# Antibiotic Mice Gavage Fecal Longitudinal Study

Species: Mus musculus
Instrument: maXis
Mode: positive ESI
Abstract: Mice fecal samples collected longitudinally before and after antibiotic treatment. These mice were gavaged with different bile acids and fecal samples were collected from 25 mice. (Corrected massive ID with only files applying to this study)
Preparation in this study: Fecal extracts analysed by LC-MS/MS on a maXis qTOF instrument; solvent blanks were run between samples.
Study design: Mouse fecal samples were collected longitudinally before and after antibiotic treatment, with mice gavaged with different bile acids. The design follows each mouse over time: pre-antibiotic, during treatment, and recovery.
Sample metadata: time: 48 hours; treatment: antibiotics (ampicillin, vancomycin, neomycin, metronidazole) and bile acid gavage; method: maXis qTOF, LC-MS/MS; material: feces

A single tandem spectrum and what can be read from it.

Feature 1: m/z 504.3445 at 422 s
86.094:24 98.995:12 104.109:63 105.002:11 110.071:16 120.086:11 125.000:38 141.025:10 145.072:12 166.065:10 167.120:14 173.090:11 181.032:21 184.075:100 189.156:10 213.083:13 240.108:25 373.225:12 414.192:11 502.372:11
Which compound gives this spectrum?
Tentative composition C26H51NO6P+.
